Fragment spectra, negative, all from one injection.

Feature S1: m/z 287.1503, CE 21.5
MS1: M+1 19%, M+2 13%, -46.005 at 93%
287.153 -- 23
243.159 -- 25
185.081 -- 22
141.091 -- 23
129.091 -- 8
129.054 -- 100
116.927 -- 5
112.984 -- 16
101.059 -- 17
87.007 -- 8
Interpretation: Best ion formula, uncertain: C14H23O6-. This ion alone may not settle the call. It comes off at 1.1 min.

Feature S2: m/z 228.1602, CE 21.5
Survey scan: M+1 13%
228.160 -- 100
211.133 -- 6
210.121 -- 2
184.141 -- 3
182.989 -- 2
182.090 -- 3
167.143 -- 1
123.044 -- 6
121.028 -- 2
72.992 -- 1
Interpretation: Mass differences fit NH3 to 211.133. It comes off at 1.0 min.

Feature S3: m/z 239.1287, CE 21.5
239.128 -- 43 (precursor)
223.029 -- 5
195.138 -- 100 (C12H19O2- loss of CO2)
167.143 -- 3
154.062 -- 14 (C8H10O3-•)
101.059 -- 6
93.033 -- 50
Interpretation: C13H19O4-; most likely C13H20O4 as [M-H]-. No structure assigned. A better scan would help confirm this. The spectrum may be mixed. It comes off at 1.1 min.

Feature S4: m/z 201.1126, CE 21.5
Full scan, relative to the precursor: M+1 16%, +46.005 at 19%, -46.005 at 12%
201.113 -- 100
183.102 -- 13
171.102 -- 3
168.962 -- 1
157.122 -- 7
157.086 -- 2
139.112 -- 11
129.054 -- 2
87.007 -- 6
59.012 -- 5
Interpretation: Ion formula C10H17O4-; adduct and structure open. It comes off at 1.0 min.

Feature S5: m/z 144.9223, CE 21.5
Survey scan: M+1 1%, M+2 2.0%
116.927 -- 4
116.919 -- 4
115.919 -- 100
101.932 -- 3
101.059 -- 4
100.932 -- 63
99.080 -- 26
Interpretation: Reads as inorganic or metal-containing ion. It comes off at 1.1 min.

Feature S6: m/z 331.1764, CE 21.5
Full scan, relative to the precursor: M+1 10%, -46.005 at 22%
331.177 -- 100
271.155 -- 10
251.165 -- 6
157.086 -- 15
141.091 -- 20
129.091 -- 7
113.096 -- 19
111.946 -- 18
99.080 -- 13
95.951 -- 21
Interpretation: Best ion formula, uncertain: C16H27O7-. This ion alone may not settle the call. It comes off at 1.1 min.

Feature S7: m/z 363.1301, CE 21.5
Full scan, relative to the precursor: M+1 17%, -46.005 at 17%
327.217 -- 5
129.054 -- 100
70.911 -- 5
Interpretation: Best ion formula, uncertain: C15H23O10-. This ion alone may not settle the call. It comes off at 1.0 min.

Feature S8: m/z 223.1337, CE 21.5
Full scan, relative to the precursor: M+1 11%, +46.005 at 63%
223.134 -- 100 (precursor)
195.138 -- 8 (C12H19O2- loss of CO)
190.887 -- 1
179.143 -- 1
166.062 -- 4 (C9H10O3-•)
162.892 -- 1
161.884 -- 1
146.898 -- 1
Interpretation: C13H19O3-; most likely C13H20O3 as [M-H]-. No structure assigned. A better scan would help confirm this. It comes off at 1.1 min.

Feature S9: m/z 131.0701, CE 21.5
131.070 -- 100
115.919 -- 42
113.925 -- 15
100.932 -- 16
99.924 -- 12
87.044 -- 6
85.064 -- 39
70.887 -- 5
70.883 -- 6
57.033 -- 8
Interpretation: Mass differences fit CH2O2 to 85.064. The spectrum may be mixed. It comes off at 1.0 min.

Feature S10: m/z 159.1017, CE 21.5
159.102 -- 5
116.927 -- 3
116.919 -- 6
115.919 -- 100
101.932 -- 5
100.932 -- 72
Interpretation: Reads as inorganic or metal-containing ion. The spectrum may be mixed. It comes off at 1.0 min.

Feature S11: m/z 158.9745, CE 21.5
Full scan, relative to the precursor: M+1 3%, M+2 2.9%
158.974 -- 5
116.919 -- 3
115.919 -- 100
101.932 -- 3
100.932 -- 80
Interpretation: Reads as inorganic or metal-containing ion. It comes off at 1.1 min.

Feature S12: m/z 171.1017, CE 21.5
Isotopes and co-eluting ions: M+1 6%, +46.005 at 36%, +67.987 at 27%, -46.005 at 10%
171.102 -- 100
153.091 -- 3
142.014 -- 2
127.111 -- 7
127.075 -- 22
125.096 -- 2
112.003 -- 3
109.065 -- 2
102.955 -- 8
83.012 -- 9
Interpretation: Mass differences fit H2O to 153.091, CO2 to 127.111. It comes off at 1.0 min.

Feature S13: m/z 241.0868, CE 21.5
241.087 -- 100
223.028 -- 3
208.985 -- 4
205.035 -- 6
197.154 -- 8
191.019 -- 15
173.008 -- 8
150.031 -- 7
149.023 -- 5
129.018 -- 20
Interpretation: Best ion formula, uncertain: C15H13O3-. Possibly formed in the source. The spectrum may be mixed. It comes off at 1.0 min.

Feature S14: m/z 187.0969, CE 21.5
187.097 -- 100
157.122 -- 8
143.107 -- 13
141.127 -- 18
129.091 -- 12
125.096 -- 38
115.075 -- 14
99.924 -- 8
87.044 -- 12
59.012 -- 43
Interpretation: Best ion formula, uncertain: C9H15O4-. The spectrum may be mixed. It comes off at 1.1 min.

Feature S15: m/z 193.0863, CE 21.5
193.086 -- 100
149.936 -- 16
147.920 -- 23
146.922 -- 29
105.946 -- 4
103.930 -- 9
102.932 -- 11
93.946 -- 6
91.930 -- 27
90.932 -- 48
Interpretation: Reads as inorganic or metal-containing ion. The spectrum may be mixed. It comes off at 1.1 min.

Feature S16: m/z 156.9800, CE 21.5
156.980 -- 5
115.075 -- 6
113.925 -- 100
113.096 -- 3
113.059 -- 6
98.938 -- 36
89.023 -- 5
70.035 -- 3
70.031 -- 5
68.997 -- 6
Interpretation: Reads as inorganic or metal-containing ion. It comes off at 1.0 min.

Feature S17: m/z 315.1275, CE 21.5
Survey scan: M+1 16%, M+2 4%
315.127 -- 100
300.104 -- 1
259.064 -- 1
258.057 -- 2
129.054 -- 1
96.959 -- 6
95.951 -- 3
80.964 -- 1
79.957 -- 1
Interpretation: Best ion formula, uncertain: C15H23O5S-. It comes off at 1.1 min.

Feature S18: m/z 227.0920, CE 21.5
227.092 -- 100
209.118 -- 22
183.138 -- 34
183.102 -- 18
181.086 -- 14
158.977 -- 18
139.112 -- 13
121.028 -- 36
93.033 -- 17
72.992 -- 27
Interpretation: Mass differences fit CO2 to 183.102, CH2O2 to 181.086. The spectrum may be mixed. It comes off at 1.0 min.

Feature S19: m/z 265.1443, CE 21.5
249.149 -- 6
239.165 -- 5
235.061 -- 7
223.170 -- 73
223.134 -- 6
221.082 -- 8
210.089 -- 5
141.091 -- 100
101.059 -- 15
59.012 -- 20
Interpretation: Best ion formula, uncertain: C15H21O4-. This ion alone may not settle the call. The spectrum may be mixed. It comes off at 1.1 min.

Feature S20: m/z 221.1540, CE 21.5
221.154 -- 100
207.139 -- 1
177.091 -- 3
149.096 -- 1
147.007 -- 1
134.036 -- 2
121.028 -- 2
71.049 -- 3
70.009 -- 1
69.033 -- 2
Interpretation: Best ion formula, uncertain: C14H21O2-. A better scan would help confirm this. The spectrum may be mixed. It comes off at 1.1 min.

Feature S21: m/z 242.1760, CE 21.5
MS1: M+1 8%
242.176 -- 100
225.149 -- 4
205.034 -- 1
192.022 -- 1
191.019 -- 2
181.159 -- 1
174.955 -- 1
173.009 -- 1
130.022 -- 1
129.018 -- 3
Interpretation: Best ion formula, uncertain: C13H24NO3-. A better scan would help confirm this. It comes off at 1.0 min.

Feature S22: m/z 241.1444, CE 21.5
241.144 -- 100 (precursor)
223.134 -- 3 (C13H19O3- loss of H2O)
199.134 -- 6 (C11H19O3- loss of C2H2O)
197.154 -- 63 (C12H21O2- loss of CO2)
197.060 -- 6
173.117 -- 2
167.071 -- 3 (C9H11O3- loss of C4H10O)
149.023 -- 3
127.038 -- 3
93.033 -- 3
Interpretation: Best ion formula, uncertain: C13H21O4-. The spectrum may be mixed. It comes off at 1.1 min.

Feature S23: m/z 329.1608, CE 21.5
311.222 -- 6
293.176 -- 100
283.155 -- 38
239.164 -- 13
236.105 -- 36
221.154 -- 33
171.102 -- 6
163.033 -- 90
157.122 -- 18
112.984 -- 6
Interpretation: Ion formula C16H25O7-; adduct and structure open. A better scan would help confirm this. The spectrum may be mixed. It comes off at 1.1 min.

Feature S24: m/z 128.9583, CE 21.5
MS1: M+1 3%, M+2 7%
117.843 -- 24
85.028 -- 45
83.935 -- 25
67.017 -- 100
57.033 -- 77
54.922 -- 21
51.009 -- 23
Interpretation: Reads as inorganic or metal-containing ion. A better scan would help confirm this. It comes off at 1.0 min.

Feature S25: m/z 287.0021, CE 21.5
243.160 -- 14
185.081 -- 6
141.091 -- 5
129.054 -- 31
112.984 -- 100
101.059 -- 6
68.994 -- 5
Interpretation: Reads as inorganic or metal-containing ion. A better scan would help confirm this. The spectrum may be mixed. It comes off at 1.1 min.

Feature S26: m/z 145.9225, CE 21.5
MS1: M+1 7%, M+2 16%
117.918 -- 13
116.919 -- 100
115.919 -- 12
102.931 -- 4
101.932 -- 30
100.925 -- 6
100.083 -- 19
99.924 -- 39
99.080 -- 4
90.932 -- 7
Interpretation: Reads as inorganic or metal-containing ion. It comes off at 1.1 min.

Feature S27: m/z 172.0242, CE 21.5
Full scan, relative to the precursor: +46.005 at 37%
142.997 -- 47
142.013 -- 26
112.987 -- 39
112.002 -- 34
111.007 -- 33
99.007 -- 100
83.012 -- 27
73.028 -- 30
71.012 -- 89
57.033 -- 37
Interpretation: Mass differences fit CH2O to 142.013, C2H4O2 to 112.002. It comes off at 1.0 min.

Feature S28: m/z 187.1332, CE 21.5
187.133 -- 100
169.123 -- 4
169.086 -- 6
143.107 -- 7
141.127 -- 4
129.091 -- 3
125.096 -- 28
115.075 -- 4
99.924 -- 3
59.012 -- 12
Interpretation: No confident match or formula. The spectrum may be mixed. It comes off at 1.1 min.

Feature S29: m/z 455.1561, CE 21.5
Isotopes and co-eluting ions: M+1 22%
409.206 -- 5
293.175 -- 4
277.122 -- 4
221.082 -- 100 (C12H13O4-)
177.090 -- 3
112.984 -- 7
Interpretation: Best ion formula, uncertain: C21H27O11-. It comes off at 1.1 min.

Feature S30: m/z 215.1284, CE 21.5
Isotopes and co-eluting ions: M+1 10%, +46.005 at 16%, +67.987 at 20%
215.128 -- 100 (precursor)
197.117 -- 10 (C11H17O3- loss of H2O)
197.081 -- 2
182.978 -- 2
171.138 -- 4 (C10H19O2- loss of CO2)
169.086 -- 3
153.128 -- 6 (C10H17O- loss of CH2O3)
153.091 -- 3
101.059 -- 3
59.012 -- 2
Interpretation: Best ion formula, uncertain: C11H19O4-. It comes off at 1.0 min.

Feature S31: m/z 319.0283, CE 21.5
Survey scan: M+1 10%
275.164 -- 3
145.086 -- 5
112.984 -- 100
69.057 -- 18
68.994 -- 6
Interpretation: Best ion formula, uncertain: C9H12NaO11-. This ion alone may not settle the call. It comes off at 1.0 min.

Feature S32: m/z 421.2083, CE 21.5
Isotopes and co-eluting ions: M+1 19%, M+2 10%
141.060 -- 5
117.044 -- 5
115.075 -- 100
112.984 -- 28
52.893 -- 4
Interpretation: Best ion formula, uncertain: C19H33O10-. A better scan would help confirm this. It comes off at 1.1 min.

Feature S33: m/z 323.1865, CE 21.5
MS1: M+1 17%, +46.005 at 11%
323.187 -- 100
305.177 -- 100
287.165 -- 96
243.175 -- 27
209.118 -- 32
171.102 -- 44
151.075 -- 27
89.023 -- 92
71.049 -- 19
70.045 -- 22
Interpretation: Ion formula C18H27O5-; adduct and structure open. It comes off at 1.0 min.

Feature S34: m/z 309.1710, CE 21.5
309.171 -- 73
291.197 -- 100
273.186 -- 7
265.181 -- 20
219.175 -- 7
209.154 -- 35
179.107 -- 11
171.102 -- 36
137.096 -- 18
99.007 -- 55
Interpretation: Ion formula C17H25O5-; adduct and structure open. A better scan would help confirm this. The spectrum may be mixed. It comes off at 1.1 min.

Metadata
Sample origin: Solanum lycopersicum
Mass spectrometer: Thermo Q Exactive Plus Orbitrap
Strain: Moneymaker
Treatment: hypoxia (48 h waterlogging)
Material: roots
Extract: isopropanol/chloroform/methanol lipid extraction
Method: C30 reversed phase, negative mode
Run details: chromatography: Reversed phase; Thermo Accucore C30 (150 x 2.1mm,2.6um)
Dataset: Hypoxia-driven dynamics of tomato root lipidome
